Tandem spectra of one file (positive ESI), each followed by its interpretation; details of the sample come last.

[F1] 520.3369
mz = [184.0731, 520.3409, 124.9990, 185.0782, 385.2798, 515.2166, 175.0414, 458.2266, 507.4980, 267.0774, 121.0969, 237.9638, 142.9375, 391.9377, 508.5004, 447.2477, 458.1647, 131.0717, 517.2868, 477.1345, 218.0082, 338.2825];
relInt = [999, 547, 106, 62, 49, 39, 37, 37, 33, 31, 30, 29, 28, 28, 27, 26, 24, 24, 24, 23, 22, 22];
assignment = ["C5H15NO4P+", "C26H51NO7P+ precursor", "C2H6O4P+", "", "", "", "", "", "", "", "", "", "", "", "", "", "", "", "", "", "", ""]
What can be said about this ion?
C26H51NO7P+; most likely C26H50NO7P as [M+H]+. No structure assigned. Class: Glycerophospholipids. A better scan would help confirm this. Retention 4.0 min.

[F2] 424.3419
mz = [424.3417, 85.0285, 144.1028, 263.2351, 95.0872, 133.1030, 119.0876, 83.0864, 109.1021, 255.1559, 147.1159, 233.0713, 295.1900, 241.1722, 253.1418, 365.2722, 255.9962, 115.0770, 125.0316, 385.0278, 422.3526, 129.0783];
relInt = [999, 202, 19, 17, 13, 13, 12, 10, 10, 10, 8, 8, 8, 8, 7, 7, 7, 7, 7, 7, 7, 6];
assignment = ["C25H46NO4+ precursor", "C4H5O2+", "", "", "", "", "", "", "", "", "C11H15+", "", "C17H27O4+", "", "", "", "", "", "", "", "", ""]
What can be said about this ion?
The ion is C25H46NO4+. A better scan would help confirm this. Retention 4.5 min.

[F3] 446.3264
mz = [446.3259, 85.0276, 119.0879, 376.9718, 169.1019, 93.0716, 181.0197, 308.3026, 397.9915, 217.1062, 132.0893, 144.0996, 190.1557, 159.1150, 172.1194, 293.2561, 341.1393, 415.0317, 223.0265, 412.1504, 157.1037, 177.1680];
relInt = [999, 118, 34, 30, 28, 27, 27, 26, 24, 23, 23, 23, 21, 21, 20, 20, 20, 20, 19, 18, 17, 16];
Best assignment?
The ion is C27H44NO4+. Retention 4.1 min.

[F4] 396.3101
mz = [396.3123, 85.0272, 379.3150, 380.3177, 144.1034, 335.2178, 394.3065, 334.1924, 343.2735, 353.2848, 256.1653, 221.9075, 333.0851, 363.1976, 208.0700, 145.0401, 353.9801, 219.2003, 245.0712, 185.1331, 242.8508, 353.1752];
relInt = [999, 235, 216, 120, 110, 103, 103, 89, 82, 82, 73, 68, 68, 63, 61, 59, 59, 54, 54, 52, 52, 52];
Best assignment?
The ion is C23H42NO4+. A better scan would help confirm this. Retention 3.9 min.

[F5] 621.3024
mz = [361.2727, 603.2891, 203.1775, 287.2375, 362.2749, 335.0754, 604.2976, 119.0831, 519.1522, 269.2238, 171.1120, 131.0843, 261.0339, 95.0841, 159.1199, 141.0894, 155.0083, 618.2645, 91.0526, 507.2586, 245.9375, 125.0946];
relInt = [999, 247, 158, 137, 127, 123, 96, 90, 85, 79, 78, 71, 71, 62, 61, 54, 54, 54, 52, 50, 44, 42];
assignment = ["C23H37O3+", "C29H48O11P+", "", "C20H31O+", "", "C16H15O8+", "", "", "", "", "", "", "", "", "", "", "", "", "", "C27H39O9+", "", ""]
Best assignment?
Tentatively the lipid LPI 20:4 (C29H49O12P, [M+H]+). A better scan would help confirm this. Retention 4.2 min.

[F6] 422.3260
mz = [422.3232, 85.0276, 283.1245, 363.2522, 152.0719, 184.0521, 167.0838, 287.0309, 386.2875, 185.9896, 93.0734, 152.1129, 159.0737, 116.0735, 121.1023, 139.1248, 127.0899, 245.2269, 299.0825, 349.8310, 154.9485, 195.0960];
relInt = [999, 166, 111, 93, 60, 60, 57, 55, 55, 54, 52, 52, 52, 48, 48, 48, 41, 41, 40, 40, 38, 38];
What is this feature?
Neutral losses: C3H9N to 363.2522. By mass alone: 85.0276 C4H5O2+. Retention 4.1 min.

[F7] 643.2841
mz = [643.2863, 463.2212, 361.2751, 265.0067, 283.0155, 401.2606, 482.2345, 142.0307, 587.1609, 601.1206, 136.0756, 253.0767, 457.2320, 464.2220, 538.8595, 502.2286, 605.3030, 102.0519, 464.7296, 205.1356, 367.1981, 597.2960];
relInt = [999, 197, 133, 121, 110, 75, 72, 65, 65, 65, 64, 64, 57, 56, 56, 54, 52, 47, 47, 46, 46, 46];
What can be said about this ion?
The ion is C29H49NaO12P+. Another ion of the same compound would help confirm this. Retention 4.2 min.

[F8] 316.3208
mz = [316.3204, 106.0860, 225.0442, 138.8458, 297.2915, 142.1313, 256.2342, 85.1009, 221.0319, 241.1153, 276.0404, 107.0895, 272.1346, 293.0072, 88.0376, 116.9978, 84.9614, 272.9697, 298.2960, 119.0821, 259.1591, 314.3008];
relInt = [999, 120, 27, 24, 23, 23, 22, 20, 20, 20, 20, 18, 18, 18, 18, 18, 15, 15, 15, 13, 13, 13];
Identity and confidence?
Ion formula probably C19H42NO2+. Retention 3.8 min.

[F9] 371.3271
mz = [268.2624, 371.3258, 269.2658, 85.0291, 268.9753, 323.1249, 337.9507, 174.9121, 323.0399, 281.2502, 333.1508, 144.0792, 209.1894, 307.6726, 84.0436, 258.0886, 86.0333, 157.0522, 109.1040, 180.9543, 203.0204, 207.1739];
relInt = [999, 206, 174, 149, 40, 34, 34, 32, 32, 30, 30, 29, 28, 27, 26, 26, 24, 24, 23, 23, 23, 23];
assignment = ["C17H34NO+", "C21H43N2O3+ precursor", "", "C4H5O2+", "", "", "", "", "", "", "", "", "", "", "", "", "", "", "", "", "", ""]
What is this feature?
Ion formula probably C21H43N2O3+. A better scan would help confirm this. Retention 3.6 min.

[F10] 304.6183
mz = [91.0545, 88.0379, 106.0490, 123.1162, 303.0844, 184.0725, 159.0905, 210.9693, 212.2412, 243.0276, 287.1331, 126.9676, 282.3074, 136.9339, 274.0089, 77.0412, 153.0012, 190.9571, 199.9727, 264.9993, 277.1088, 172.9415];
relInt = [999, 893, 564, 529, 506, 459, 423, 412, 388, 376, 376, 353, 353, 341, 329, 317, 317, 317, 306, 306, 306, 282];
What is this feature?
By mass alone: 91.0545 C7H7+. Possible markers: 91.0545 (benzyl or tropylium). Retention 4.2 min.

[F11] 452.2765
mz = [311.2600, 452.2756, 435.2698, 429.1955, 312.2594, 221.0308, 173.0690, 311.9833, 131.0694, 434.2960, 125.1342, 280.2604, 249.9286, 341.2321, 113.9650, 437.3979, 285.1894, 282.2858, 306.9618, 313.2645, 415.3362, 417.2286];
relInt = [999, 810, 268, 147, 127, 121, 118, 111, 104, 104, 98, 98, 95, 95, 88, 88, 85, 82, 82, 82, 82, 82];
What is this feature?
Ion formula probably C21H43NO7P+. Retention 3.8 min.

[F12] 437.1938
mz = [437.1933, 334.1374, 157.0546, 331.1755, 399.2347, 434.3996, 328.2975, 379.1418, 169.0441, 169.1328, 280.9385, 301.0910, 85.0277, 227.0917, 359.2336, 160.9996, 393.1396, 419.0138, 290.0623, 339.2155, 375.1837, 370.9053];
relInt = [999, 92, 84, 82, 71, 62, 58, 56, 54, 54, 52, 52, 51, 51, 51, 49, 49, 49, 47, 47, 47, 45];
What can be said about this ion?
Ion formula probably C24H30NaO6+. Another ion of the same compound would help confirm this. Retention 3.7 min.

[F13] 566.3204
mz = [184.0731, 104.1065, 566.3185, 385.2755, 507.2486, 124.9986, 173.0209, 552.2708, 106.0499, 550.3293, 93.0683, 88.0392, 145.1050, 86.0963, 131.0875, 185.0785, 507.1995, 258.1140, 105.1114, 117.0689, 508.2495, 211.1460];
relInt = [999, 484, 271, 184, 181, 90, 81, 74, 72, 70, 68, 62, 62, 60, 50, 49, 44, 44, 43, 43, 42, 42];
assignment = ["", "C5H14NO+", "C28H50NNaO7P+ precursor", "", "C25H41NaO7P+", "", "", "", "C3H8NO3+", "", "", "C3H6NO2+", "", "C5H12N+", "", "", "", "", "", "C9H9+", "", ""]
What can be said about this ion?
Ion formula probably C28H50NNaO7P+. Another ion of the same compound would help confirm this. Retention 4.2 min.

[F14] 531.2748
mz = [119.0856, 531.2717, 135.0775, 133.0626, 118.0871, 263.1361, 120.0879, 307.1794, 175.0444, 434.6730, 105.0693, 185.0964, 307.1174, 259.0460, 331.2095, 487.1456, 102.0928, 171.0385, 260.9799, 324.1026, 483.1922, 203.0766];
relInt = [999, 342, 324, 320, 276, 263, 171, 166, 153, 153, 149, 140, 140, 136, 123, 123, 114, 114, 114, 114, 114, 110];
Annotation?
Ion formula probably C34H35N4O2+. Retention 3.6 min.

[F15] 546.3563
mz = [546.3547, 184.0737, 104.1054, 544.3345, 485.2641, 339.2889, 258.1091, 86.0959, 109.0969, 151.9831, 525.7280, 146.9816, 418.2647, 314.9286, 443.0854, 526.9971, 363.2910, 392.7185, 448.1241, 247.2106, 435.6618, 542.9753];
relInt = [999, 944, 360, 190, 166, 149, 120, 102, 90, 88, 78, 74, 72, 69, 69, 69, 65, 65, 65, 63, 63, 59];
assignment = ["C28H53NO7P+ precursor", "C5H15NO4P+", "", "", "", "C21H39O3+", "C8H21NO6P+", "C5H12N+", "", "", "", "", "", "", "", "", "", "", "", "", "", ""]
Annotation?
Tentatively the lipid LPC 20:3 (C28H52NO7P, [M+H]+). Retention 4.5 min.

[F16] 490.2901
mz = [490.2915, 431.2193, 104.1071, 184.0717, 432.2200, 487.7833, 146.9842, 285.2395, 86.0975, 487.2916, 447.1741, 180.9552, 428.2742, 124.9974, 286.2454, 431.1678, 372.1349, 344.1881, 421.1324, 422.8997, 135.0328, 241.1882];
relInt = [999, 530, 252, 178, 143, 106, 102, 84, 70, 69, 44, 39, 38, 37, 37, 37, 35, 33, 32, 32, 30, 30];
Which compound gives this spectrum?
The ion is C22H46NNaO7P+. Retention 3.7 min.

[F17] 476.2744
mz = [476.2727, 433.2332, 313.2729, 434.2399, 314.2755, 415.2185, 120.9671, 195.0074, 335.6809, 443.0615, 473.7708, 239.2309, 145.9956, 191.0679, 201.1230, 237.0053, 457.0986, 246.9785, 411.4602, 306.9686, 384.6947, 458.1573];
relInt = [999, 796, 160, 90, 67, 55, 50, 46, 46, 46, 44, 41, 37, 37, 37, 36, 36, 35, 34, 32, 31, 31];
assignment = ["C21H44NNaO7P+ precursor", "C19H39NaO7P+", "C19H37O3+", "", "", "", "", "", "", "", "", "", "", "", "", "", "", "", "", "", "", ""]
What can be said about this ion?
Probably LPE 16:0, C21H44NO7P, as [M+Na]+. Retention 4.4 min.

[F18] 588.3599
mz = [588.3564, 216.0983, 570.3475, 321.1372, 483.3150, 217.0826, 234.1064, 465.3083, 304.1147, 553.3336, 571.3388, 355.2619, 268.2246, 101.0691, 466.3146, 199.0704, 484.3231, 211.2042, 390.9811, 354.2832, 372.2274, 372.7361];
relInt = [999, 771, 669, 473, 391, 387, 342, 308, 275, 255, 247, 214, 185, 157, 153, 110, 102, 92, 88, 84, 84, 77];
assignment = ["C27H50N5O9+ precursor", "C8H14N3O4+", "C27H48N5O8+", "C23H17N2+", "C24H43N4O6+", "", "", "", "", "", "", "C24H35O2+", "", "", "", "C8H11N2O4+", "C21H46N3O9+", "", "", "", "", ""]
What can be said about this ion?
C27H50N5O9+; most likely C27H49N5O9 as [M+H]+. No structure assigned. Retention 3.5 min.
Candidates for C27H49N5O9 [M+H]+, with the chance of each: 0.10 CCCCCCCCCCCCCC(=O)NCC(=O)NC(CO)C(=O)NC(CCC(N)=O)C(=O)NC(CO)C(=O)O (in silico) | 0.90 none of these

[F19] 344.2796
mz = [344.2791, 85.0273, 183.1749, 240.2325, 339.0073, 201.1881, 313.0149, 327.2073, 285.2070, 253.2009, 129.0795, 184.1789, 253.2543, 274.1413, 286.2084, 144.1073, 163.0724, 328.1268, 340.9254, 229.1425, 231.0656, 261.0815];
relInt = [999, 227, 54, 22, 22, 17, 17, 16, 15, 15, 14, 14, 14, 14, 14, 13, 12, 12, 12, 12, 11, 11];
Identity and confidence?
The ion is C19H38NO4+. Retention 3.3 min.

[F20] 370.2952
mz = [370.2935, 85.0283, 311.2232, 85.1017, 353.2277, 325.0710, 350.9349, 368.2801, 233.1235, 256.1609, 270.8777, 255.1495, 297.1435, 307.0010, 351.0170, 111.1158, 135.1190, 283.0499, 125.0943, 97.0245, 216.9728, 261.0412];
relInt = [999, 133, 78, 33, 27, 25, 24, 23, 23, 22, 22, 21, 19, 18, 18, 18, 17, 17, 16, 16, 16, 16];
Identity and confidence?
The ion is C21H40NO4+. Retention 3.5 min.

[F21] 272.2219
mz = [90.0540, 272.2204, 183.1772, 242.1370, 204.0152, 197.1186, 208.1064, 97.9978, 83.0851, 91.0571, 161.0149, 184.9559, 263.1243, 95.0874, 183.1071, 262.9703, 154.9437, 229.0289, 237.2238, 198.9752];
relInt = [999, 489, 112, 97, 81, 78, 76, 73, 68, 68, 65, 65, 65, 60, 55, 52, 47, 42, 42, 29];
assignment = ["C3H8NO2+", "C15H30NO3+ precursor", "", "", "", "", "", "", "C6H11+", "", "", "", "", "", "", "", "", "", "", ""]
Annotation?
Tentatively 2-(dodecanoylamino)propanoic acid, CCCCCCCCCCCC(=O)NC(C)C(=O)O or a related isomer (C15H29NO3, [M+H]+). Class: Carboxylic acids and derivatives. A better scan would help confirm this. Retention 4.3 min.
Candidates for C15H29NO3 [M+H]+, with the chance of each: 0.30 N-Dodecanoyl-N-methylglycine, CCCCCCCCCCCC(=O)N(C)CC(=O)O | 0.06 2-(dodecanoylamino)propanoic acid, CCCCCCCCCCCC(=O)NC(C)C(=O)O | 0.64 none of these

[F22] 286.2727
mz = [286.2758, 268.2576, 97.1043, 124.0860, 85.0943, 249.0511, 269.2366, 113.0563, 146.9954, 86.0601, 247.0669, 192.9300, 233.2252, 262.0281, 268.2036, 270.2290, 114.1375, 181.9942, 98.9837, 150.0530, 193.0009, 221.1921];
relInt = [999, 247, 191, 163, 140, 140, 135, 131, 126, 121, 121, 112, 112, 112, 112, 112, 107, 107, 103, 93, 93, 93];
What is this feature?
By mass alone: 86.0601 C4H8NO+. Retention 3.4 min.

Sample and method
MS platform: maXis
Run type: pooled QC
Title: CalTech murine model autism study
Accession: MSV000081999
